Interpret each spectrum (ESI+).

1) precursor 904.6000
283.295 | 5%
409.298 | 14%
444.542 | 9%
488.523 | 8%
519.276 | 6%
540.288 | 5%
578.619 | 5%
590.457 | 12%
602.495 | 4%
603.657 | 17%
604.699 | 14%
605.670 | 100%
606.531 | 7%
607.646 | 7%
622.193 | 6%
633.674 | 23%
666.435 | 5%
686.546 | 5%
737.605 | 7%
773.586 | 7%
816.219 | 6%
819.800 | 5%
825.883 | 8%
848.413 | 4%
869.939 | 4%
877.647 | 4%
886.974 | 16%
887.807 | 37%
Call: Main product ions: 603.657 C42H83O+, 409.298 C24H41O5+. Ion formula probably C47H87NO13P+. Some main peaks are unassigned, so the spectrum may be mixed. Retention time: 53.8 min.

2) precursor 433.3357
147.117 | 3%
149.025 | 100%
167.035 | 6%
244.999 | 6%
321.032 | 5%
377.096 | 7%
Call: Ion C27H45O4+, likely [M+H]+ of C27H44O4; structure open. This scan alone may not settle the call. Retention time: 54.1 min.

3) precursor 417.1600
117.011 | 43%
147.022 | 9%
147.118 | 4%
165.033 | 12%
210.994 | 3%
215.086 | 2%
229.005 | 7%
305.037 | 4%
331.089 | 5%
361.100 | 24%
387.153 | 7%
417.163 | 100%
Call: Neutral losses: CH2O to 387.153, C4H8 to 361.100. Ion C19H31O6P2+, likely [M+H]+ of C19H30O6P2; structure open. This scan alone may not settle the call. Retention time: 53.0 min.
Structure candidates for C19H30O6P2 [M+H]+, most likely first: CC(C)(C)c1ccc(OP2OCC3(COP(O)OC3)CO2)c(C(C)(C)C)c1 0.40; other 0.60

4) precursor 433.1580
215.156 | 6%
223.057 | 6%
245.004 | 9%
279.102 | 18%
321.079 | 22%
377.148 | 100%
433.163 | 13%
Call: Formula candidates: C20H25N4O5S+ (100% of fragment height). Retention time: 52.0 min.

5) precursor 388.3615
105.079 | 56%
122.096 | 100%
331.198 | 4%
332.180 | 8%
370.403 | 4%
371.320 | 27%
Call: Ion C26H46NO+, likely [M+H]+ of C26H45NO; structure open. Class: Fatty Acyls. This scan alone may not settle the call. Retention time: 53.7 min.
Structure candidates for C26H45NO [M+H]+, most likely first: N-(2-phenylethyl)octadecanamide, CCCCCCCCCCCCCCCCCC(=O)NCCc1ccccc1 (in silico) 0.15; other 0.85

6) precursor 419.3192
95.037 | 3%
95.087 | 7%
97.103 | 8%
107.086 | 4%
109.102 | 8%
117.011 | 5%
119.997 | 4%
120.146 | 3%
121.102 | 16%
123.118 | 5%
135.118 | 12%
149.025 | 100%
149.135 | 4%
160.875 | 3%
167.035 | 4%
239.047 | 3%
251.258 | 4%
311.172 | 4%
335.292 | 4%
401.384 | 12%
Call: Fragment formulas: 149.025 C8H5O3+, 135.118 C10H15+, 121.102 C9H13+, 109.102 C8H13+. Ion formula probably C26H43O4+. Retention time: 52.6 min.

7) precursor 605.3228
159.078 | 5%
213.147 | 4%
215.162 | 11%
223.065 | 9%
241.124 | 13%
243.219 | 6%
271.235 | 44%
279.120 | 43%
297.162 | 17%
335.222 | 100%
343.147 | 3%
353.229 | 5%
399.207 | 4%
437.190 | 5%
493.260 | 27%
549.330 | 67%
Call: Composition C33H51O6P2+; not identified further. This scan alone may not settle the call. Retention time: 52.9 min.

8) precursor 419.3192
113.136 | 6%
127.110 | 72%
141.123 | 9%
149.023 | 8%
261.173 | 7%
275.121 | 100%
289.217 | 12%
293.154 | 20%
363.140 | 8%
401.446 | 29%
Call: Ion formula probably C26H43O4+. This scan alone may not settle the call. Some main peaks are unassigned, so the spectrum may be mixed. Retention time: 52.6 min.

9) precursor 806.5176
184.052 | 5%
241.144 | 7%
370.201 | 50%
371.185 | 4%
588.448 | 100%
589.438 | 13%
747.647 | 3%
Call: Ion C48H69N3NaO6+, likely [M+Na]+ of C48H69N3O6; structure open. Class: Benzene and substituted derivatives. This scan alone may not settle the call. Retention time: 54.5 min.
Structure candidates for C48H69N3O6 [M+Na]+, most likely first: Irganox 3114, CC(C)(C)c1cc(Cn2c(=O)n(Cc3cc(C(C)(C)C)c(O)c(C(C)(C)C)c3)c(=O)n(Cc3cc(C(C)(C)C)c(O)c(C(C)(C)C)c3)c2=O)cc(C(C)(C)C)c1O 0.30; other 0.70

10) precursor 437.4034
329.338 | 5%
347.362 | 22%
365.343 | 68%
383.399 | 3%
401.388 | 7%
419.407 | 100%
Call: Composition C28H53O3+; not identified further. This scan alone may not settle the call. Some main peaks are unassigned, so the spectrum may be mixed. Retention time: 54.3 min.

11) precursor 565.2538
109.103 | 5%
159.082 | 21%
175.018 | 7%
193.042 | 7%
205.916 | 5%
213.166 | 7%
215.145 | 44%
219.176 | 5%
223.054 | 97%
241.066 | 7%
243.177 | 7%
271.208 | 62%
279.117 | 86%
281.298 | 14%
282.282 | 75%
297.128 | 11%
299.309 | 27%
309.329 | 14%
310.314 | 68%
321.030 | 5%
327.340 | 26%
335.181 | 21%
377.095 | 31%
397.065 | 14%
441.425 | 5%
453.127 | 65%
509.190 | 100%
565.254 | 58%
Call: Neutral losses: C4H8 to 509.190. Fragments: 509.190 C25H35O7P2+, 453.127 C21H27O7P2+, 271.208 C19H27O+, 215.145 C15H19O+. Ion formula probably C29H43O7P2+. Retention time: 54.4 min.

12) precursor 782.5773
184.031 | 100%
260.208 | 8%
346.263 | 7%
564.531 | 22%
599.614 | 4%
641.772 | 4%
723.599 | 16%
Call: Assigned ions: 599.614 C42H79O+, 346.263 C18H36NO5+. A weak lead: PC 36:4, C44H80NO8P, [M+H]+. Retention time: 54.3 min.

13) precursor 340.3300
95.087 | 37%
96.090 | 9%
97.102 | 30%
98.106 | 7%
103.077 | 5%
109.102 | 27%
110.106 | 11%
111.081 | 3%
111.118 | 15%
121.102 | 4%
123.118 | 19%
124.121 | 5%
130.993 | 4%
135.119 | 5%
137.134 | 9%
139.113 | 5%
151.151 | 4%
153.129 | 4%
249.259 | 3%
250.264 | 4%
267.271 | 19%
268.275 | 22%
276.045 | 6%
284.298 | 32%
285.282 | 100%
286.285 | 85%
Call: Small ions: 111.118 C8H15+, 97.102 C7H13+. Retention time: 53.8 min.

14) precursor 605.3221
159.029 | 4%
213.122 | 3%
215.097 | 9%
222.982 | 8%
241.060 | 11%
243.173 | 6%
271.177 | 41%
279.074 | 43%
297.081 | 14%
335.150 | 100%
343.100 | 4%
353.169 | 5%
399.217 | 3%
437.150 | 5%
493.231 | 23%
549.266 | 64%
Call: Composition C33H51O6P2+; not identified further. This scan alone may not settle the call. Retention time: 53.9 min.

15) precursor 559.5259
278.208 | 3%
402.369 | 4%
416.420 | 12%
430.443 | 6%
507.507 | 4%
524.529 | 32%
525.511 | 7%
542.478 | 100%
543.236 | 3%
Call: Ion formula probably C36H67N2O2+. This scan alone may not settle the call. Retention time: 53.8 min.

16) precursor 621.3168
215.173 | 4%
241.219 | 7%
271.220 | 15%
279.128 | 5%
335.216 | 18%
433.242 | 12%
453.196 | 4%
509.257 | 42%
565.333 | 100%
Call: Composition C33H51O7P2+; not identified further. This scan alone may not settle the call. Retention time: 53.9 min.

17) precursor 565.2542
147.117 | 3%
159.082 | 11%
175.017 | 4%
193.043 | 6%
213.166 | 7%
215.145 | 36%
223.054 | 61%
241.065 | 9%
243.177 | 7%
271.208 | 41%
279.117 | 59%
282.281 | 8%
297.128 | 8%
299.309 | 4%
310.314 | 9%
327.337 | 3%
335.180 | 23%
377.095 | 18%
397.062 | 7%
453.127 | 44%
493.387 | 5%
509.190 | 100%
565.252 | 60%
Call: Neutral losses: C4H8 to 509.190. Main product ions: 509.190 C25H35O7P2+, 453.127 C21H27O7P2+, 377.095 C15H23O7P2+, 271.208 C19H27O+, 215.145 C15H19O+, 159.082 C11H11O+. Ion formula probably C29H43O7P2+. Retention time: 53.2 min.

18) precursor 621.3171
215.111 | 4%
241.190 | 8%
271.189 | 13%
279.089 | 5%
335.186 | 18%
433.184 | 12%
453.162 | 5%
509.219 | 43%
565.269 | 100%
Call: Composition C33H51O7P2+; not identified further. This scan alone may not settle the call. Retention time: 55.0 min.

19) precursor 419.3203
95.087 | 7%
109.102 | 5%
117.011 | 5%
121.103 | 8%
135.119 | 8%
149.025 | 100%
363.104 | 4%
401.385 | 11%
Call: Fragment formulas: 149.025 C8H5O3+, 121.103 C9H13+. Ion formula probably C26H43O4+. Class: Benzene and substituted derivatives. Retention time: 53.6 min.
Structure candidates for C26H42O4 [M+H]+, most likely first: Diisononyl phthalate, CC(C)CCCCCCOC(=O)c1ccccc1C(=O)OCCCCCCC(C)C 0.10; Octyl decyl phthalate, CCCCCCCCCCOC(=O)c1ccccc1C(=O)OCCCCCCCC 0.03; 1-O-dodecyl 2-O-(4-methylpentyl) benzene-1,2-dicarboxylate, CCCCCCCCCCCCOC(=O)c1ccccc1C(=O)OCCCC(C)C 0.03; other 0.84

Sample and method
Sample origin: Mus musculus
MS platform: LTQ Orbitrap Velos
Preparation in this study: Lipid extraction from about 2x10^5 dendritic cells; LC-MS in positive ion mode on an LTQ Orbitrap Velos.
Study design: Lipidomics of mouse dendritic cells infected with wild-type West Nile virus (NY strain), compared with mock-inoculated and untreated cells. Cells were sampled over a time course from 0 to 24 hours with two biological replicates per condition.
Time: 0 h
Method: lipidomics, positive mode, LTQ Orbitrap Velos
Material: dendritic cells
Treatment: untreated
Data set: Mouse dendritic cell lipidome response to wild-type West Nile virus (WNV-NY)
